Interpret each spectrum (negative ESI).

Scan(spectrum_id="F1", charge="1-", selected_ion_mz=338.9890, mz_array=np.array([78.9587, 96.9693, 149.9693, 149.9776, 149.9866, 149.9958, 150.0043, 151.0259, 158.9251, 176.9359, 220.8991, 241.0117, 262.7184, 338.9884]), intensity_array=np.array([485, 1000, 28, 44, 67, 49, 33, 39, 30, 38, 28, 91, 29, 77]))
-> Tentative composition C6H13O12P2-. This spectrum alone may not be enough to confirm it. Retention 128 s. Energy setting: 35.
Ranked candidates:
1,6-di-O-phosphono-fructose, O=C(COP(=O)(O)O)C(O)C(O)C(O)COP(=O)(O)O as [M-H]- 0.27
Dihydroxyacetone phosphate, O=C(CO)COP(=O)(O)O as [2M-H]- 0.14
Fosfructose, O=P(O)(O)OCC1OC(O)(COP(=O)(O)O)C(O)C1O as [M-H]- 0.10
something else 0.49
Annotated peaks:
m/z 78.9587 O3P-
m/z 96.9693 H2O4P-
m/z 241.0117 C6H10O8P-
m/z 338.9884 C6H13O12P2- (precursor)

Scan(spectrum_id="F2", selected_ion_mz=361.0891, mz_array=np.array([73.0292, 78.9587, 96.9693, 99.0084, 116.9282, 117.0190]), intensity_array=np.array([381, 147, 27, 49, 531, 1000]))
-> No confident formula. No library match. Retention 133 s. Energy setting: 35.

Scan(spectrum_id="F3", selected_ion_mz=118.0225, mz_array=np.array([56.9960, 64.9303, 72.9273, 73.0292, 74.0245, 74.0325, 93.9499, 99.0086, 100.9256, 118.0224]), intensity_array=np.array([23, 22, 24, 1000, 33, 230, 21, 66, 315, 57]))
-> No confident formula. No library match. The spectrum may be mixed. Retention 135 s. Energy setting: 35.

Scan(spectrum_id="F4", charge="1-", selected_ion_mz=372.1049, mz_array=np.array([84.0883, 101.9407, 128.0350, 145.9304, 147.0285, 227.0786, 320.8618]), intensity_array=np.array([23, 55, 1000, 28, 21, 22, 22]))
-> Formula candidates: C14H18N3O9- (score 0.91, explains 57%). If right, neutral C14H19N3O9, [M-H]-. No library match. Retention 146 s. Energy setting: 35.

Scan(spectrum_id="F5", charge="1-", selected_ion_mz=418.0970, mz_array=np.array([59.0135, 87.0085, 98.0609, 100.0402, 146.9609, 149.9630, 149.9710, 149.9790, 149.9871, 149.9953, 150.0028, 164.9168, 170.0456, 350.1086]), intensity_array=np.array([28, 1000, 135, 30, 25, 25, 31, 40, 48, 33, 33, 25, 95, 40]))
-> Likely formula C13H21NO10 ([M-H+HCOONa]-, ion C14H21NNaO12-). Another ion of the same compound would help confirm this. Retention 162 s. Energy setting: 35.
Annotated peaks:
m/z 87.0085 C3H3O3-
m/z 98.0609 C5H8NO-
m/z 170.0456 C7H8NO4-

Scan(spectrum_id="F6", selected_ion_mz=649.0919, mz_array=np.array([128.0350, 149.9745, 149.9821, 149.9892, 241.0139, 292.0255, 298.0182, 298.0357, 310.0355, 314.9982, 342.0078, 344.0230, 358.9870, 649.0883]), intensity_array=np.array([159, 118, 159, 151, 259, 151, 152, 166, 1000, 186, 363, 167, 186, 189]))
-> No confident formula. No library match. Retention 192 s. Energy setting: 35.

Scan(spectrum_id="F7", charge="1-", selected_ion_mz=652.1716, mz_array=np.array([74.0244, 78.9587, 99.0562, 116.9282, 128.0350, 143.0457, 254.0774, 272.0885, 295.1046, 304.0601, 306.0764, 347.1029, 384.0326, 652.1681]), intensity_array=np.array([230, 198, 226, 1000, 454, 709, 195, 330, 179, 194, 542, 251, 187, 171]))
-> No confident formula. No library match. Retention 237 s. Energy setting: 35.

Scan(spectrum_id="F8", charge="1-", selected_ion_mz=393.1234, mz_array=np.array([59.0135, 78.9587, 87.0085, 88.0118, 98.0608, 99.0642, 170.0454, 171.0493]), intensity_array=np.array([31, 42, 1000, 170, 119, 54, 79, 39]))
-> Likely formula C15H23NO11 ([M-H]-, ion C15H22NO11-). Class: Organooxygen compounds. What was isolated is the M+1 isotope of that ion. Retention 254 s. Energy setting: 35.

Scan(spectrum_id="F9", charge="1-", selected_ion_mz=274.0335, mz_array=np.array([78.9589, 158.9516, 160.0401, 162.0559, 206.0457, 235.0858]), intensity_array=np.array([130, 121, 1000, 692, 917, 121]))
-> Likely formula C10H9NO4 ([M-H+HCOONa]-, ion C11H9NNaO6-). Another ion of the same compound would help confirm this. Retention 304 s. Energy setting: 35.
Annotated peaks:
m/z 160.0401 C9H6NO2-
m/z 162.0559 C9H8NO2-
m/z 206.0457 C10H8NO4-

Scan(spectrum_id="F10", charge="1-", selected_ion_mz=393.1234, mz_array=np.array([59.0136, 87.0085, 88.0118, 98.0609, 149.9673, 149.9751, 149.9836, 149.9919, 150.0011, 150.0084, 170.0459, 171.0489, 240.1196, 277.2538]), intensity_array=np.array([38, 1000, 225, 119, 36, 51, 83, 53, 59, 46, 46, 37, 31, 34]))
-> Likely formula C15H23NO11 ([M-H]-, ion C15H22NO11-). Class: Organooxygen compounds. What was isolated is the M+1 isotope of that ion. Retention 351 s. Energy setting: 35.

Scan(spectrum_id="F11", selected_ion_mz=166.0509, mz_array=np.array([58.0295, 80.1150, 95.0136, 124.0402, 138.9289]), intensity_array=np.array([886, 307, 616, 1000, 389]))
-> Likely formula C8H9NO3 ([M-H]-, ion C8H8NO3-). Retention 372 s. Energy setting: 35.
Annotated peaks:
m/z 58.0295 C2H4NO-
m/z 95.0136 C5H3O2-
m/z 124.0402 C6H6NO2-

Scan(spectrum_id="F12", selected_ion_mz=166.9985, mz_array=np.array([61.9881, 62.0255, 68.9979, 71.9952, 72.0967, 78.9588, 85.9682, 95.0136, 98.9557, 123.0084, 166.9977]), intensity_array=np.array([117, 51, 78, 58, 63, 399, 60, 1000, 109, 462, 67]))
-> Ion formula C7H3O5-; adduct and structure open. A better scan would help confirm this. Retention 380 s. Energy setting: 35.
Annotated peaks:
m/z 68.9979 C3HO2-
m/z 95.0136 C5H3O2-
m/z 166.9977 C7H3O5- (precursor)

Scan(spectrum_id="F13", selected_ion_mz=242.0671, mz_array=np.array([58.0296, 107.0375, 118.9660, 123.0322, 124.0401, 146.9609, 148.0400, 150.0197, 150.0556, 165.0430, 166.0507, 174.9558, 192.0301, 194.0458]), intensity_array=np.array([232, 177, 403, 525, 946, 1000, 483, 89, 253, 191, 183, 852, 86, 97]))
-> Ion formula C10H12NO6-; adduct and structure open. Retention 380 s. Energy setting: 35.
Annotated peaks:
m/z 58.0296 C2H4NO-
m/z 107.0375 C6H5NO-•
m/z 123.0322 C6H5NO2-•
m/z 124.0401 C6H6NO2-
m/z 148.0400 C8H6NO2-
m/z 150.0197 C7H4NO3-
m/z 150.0556 C8H8NO2-
m/z 165.0430 C8H7NO3-•
m/z 166.0507 C8H8NO3-
m/z 192.0301 C9H6NO4-
m/z 194.0458 C9H8NO4-

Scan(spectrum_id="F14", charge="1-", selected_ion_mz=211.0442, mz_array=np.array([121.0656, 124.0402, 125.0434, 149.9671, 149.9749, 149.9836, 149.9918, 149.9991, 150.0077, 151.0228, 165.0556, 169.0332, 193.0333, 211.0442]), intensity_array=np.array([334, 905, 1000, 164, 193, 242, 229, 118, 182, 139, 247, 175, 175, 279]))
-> Ion formula C9H8NO5-; adduct and structure open. What was isolated is the M+1 isotope of that ion. Retention 381 s. Energy setting: 35.

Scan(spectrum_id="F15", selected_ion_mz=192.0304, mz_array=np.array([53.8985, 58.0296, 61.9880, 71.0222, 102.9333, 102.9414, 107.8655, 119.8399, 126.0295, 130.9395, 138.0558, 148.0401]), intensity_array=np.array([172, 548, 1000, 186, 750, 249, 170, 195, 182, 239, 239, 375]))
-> Ion formula C9H6NO4-; adduct and structure open. A better scan would help confirm this. Much of the strong signal is not assigned to this ion. Retention 389 s. Energy setting: 35.

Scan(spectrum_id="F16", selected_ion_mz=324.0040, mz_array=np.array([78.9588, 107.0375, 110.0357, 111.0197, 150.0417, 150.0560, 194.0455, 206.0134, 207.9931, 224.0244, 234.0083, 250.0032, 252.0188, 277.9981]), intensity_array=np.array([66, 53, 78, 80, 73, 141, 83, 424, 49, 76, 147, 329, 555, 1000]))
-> Neutral losses: CH2O2 to 277.9981, C2H2O3 to 250.0032. No confident formula. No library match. Retention 419 s. Energy setting: 35.

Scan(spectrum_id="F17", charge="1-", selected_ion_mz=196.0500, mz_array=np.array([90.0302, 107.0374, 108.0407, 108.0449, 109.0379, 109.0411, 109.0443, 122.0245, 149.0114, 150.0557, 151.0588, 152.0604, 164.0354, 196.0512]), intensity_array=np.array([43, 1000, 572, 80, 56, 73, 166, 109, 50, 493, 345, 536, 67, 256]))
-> Neutral losses: CO2 to 152.0604. No confident formula. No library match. Retention 423 s. Energy setting: 35.

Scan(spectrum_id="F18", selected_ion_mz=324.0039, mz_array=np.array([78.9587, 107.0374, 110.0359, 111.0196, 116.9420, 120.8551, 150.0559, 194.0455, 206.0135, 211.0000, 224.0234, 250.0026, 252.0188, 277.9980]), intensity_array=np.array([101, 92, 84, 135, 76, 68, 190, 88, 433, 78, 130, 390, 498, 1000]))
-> Neutral losses: CH2O2 to 277.9980, C2H2O3 to 250.0026. No confident formula. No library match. Retention 462 s. Energy setting: 35.

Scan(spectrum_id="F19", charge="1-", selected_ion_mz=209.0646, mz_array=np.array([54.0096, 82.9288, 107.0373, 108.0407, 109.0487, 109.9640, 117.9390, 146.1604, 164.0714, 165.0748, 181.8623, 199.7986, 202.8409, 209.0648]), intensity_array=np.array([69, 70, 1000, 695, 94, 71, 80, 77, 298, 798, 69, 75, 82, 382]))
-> Tentative composition C10H10NO4-. What was isolated is the M+1 isotope of that ion. Retention 472 s. Energy setting: 35.

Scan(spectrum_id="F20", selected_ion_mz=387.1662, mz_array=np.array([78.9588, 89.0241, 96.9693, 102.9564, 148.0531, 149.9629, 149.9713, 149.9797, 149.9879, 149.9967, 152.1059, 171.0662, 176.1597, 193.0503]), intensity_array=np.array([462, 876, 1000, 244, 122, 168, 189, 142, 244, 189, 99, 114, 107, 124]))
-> Tentative composition C18H27O9-. A better scan would help confirm this. Much of the strong signal is not assigned to this ion. Retention 496 s. Energy setting: 35.

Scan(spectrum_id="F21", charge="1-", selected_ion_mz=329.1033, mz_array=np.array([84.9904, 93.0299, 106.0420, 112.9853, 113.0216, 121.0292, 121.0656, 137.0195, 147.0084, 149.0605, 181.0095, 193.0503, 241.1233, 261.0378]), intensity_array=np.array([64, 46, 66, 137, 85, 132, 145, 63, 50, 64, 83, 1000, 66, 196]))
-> Tentative composition C18H17O6-. The spectrum may be mixed. Retention 497 s. Energy setting: 35.
Annotated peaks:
m/z 121.0292 C7H5O2-
m/z 121.0656 C8H9O-
m/z 149.0605 C9H9O2-
m/z 193.0503 C10H9O4-
m/z 241.1233 C16H17O2-

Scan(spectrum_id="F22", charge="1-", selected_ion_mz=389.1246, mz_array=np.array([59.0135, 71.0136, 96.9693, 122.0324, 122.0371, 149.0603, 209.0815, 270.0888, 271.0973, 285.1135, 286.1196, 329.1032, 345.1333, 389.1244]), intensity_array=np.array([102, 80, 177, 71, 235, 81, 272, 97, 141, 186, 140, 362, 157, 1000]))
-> Tentative composition C20H21O8-. Retention 502 s. Energy setting: 35.
Annotated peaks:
m/z 59.0135 C2H3O2-
m/z 71.0136 C3H3O2-
m/z 122.0371 C7H6O2-•
m/z 149.0603 C9H9O2-
m/z 209.0815 C11H13O4-
m/z 270.0888 C16H14O4-•
m/z 271.0973 C16H15O4-
m/z 285.1135 C17H17O4-
m/z 286.1196 C17H18O4-•
m/z 329.1032 C18H17O6-
m/z 345.1333 C19H21O6-
m/z 389.1244 C20H21O8- (precursor)

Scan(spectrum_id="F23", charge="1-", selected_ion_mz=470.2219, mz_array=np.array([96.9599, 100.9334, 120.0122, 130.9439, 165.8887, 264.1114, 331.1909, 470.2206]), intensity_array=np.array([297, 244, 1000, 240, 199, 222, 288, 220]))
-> Likely formula C23H37NO7S ([M-H]-, ion C23H36NO7S-). A better scan would help confirm this. Retention 542 s. Energy setting: 35.
Annotated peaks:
m/z 96.9599 HO4S-
m/z 120.0122 C3H6NO2S-
m/z 331.1909 C20H27O4-
m/z 470.2206 C23H36NO7S- (precursor)

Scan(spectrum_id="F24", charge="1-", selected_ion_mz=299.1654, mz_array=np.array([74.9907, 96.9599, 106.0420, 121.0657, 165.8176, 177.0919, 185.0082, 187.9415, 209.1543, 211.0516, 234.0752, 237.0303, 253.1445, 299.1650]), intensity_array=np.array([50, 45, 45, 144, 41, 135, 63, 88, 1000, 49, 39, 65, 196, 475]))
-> Tentative composition C19H23O3-. A better scan would help confirm this. Retention 560 s. Energy setting: 35.

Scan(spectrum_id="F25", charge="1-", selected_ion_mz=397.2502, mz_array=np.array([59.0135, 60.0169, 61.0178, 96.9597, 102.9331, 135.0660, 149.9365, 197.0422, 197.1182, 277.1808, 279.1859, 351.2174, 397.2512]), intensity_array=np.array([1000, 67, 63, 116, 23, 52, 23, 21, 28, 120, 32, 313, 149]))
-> No confident formula. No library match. Retention 586 s. Energy setting: 35.

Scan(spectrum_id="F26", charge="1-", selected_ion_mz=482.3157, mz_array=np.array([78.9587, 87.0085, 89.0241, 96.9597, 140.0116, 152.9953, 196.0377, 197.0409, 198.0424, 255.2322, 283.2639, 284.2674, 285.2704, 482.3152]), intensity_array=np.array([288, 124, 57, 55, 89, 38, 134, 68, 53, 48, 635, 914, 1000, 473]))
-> No confident formula. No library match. Retention 601 s. Energy setting: 35.

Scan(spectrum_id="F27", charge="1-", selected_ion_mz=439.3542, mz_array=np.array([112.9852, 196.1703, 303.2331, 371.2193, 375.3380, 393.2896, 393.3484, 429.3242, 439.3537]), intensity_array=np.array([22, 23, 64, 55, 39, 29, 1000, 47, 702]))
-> Tentative composition C25H47N2O4-. Retention 601 s. Energy setting: 35.
Annotated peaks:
m/z 393.3484 C24H45N2O2-
m/z 439.3537 C25H47N2O4- (precursor)

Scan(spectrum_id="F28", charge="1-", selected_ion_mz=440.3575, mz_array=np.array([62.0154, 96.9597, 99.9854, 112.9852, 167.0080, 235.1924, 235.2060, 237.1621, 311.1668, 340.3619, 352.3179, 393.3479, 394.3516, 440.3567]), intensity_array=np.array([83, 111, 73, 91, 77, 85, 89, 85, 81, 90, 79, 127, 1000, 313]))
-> Tentative composition C25H47N2O4-. What was isolated is the M+1 isotope of that ion. Retention 602 s. Energy setting: 35.

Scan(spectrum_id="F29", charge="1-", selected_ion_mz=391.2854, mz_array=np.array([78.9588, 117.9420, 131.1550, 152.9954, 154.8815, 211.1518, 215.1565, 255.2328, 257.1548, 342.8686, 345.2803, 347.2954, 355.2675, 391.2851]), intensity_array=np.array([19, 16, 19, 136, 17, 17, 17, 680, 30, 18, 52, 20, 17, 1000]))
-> Ion formula C24H39O4-; adduct and structure open. Class: Steroids and steroid derivatives. A better scan would help confirm this. Retention 611 s. Energy setting: 35.
Annotated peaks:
m/z 255.2328 C16H31O2-
m/z 391.2851 C24H39O4- (precursor)

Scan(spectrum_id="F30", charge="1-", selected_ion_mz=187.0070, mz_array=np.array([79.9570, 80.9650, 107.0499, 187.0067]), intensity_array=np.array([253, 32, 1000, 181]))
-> [M-H]- of C7H8O4S, probably p-Cresol sulfate, Cc1ccc(OS(=O)(=O)O)cc1. Retention 611 s. Energy setting: 35.
Ranked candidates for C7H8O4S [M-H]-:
p-Cresol sulfate, Cc1ccc(OS(=O)(=O)O)cc1 0.74
o-cresol sulfate, Cc1ccccc1OS(=O)(=O)O 0.05
something else 0.21
Annotated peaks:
m/z 107.0499 C7H7O- (piece *Oc1ccc(C)cc1)
m/z 187.0067 C7H7O4S- (precursor)

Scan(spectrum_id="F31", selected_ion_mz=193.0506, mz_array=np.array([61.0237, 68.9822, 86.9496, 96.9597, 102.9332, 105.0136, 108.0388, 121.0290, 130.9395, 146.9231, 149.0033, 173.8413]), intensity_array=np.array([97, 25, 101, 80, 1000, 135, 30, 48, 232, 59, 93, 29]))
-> Tentative composition C10H9O4-. Much of the strong signal is not assigned to this ion. The spectrum may be mixed. Retention 739 s. Energy setting: 35.

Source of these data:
Sample origin: Homo sapiens
MS platform: Thermo Fusion Tribrid Orbitrap
Material: colon biopsy
Treatment: before FMT-AID
Clinical group: ulcerative colitis
This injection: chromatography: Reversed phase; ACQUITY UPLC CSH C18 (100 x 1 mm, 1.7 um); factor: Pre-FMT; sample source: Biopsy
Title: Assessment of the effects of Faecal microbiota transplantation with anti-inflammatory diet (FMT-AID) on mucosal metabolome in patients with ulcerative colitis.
